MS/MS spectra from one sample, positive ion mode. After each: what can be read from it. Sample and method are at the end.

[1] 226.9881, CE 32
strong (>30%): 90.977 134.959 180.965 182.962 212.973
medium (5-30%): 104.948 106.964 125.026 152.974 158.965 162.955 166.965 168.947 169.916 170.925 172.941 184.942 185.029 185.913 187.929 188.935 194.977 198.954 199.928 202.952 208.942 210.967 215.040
Likely inorganic or metal-containing ion. The spectrum may be mixed. Observed at 19.3 min.

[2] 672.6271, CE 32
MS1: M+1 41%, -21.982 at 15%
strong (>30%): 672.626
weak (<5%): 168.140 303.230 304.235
Composition C42H83NNaO3+; not identified further. This ion alone may not settle the call. Observed at 19.3 min.

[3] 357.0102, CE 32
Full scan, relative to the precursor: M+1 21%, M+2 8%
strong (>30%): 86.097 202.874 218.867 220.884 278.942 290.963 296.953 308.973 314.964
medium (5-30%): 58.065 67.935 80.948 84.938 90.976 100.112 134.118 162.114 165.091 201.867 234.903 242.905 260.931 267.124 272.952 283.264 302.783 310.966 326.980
Likely inorganic or metal-containing ion. Observed at 19.3 min.

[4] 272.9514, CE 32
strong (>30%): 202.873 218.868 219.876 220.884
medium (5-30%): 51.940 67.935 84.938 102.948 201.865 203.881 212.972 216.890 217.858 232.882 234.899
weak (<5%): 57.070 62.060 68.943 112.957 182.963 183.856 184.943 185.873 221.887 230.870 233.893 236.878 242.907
Likely inorganic or metal-containing ion. The spectrum may be mixed. Observed at 19.3 min.

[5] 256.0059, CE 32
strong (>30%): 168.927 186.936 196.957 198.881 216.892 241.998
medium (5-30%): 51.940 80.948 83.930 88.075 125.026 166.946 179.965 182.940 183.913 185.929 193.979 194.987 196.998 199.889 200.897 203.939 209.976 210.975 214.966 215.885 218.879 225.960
Likely inorganic or metal-containing ion. Observed at 19.3 min.

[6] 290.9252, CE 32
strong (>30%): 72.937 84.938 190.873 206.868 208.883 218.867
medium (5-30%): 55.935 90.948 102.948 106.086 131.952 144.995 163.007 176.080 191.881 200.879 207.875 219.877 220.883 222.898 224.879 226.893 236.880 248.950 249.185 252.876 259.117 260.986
Likely inorganic or metal-containing ion. The spectrum may be mixed. Observed at 19.3 min.

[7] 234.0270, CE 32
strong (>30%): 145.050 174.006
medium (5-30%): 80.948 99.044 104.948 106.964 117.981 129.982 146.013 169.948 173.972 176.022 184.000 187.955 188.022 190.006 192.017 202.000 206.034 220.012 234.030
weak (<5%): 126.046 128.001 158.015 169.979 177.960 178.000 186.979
Precursor loses CH4O to 202.000, C2H2O to 192.017, CH2O2 to 188.022, C2H4O2 to 174.006. By mass alone: 145.050 C6H9O4+, 99.044 C5H7O2+. Observed at 19.3 min.

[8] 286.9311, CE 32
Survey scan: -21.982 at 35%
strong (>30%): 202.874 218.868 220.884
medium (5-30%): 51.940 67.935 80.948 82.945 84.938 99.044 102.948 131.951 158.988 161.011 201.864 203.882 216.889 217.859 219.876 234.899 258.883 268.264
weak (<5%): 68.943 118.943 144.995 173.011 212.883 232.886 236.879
Likely inorganic or metal-containing ion. Observed at 19.3 min.

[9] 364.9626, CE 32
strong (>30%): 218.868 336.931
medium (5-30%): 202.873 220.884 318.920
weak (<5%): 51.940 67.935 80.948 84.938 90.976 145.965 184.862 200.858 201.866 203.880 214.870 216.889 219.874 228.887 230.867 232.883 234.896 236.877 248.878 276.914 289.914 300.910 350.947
Likely inorganic or metal-containing ion. Observed at 19.3 min.

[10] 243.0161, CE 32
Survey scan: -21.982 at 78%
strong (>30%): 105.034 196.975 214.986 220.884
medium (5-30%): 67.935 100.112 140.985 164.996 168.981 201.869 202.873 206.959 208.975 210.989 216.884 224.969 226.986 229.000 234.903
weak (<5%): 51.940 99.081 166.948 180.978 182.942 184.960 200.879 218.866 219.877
Likely inorganic or metal-containing ion. Observed at 19.3 min.

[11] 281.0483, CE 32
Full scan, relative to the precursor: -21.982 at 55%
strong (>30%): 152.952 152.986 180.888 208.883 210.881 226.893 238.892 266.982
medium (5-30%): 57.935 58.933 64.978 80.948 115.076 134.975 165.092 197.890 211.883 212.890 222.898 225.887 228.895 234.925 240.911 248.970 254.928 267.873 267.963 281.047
Likely inorganic or metal-containing ion. Observed at 19.3 min.

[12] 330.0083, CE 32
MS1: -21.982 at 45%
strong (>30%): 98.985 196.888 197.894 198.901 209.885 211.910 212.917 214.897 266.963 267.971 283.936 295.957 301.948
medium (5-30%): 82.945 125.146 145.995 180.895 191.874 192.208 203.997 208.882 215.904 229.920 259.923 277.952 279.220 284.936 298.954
Likely inorganic or metal-containing ion. Observed at 19.3 min.

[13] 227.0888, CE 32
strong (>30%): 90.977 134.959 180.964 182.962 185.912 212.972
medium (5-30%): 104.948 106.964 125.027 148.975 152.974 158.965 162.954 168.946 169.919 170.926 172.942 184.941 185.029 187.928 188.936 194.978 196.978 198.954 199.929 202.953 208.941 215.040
Likely inorganic or metal-containing ion. The spectrum may be mixed. Observed at 19.3 min.

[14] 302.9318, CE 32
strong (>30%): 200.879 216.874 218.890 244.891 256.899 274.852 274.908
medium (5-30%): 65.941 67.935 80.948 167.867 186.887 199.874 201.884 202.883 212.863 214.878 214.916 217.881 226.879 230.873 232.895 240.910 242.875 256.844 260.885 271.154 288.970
Likely inorganic or metal-containing ion. The spectrum may be mixed. Observed at 19.3 min.

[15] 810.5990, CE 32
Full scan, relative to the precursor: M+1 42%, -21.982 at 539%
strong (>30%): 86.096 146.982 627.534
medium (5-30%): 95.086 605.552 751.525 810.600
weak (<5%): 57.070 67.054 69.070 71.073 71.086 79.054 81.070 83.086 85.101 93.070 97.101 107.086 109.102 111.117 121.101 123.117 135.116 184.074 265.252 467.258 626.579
Composition C46H85NO8P+; not identified further. Likely class: Glycerophospholipids. This scan alone may not settle the call. Observed at 19.3 min.
Peak formulas, by exact mass: 57.070 = C4H9+ | 69.070 = C5H9+ | 81.070 = C6H9+ | 86.096 = C5H12N+ | 95.086 = C7H11+ | 109.102 = C8H13+ | 605.552 = C39H73O4+ | 627.534 = C41H71O4+ | 751.525 = C43H76O8P+ | 810.600 = C46H85NO8P+ precursor

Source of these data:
Organism or sample type: Homo sapiens
Mass spectrometer: Thermo Q Exactive HF-X Orbitrap
Birth outcome: Live birth
Material: seminal plasma
Clinical group: normal semen quality
Sample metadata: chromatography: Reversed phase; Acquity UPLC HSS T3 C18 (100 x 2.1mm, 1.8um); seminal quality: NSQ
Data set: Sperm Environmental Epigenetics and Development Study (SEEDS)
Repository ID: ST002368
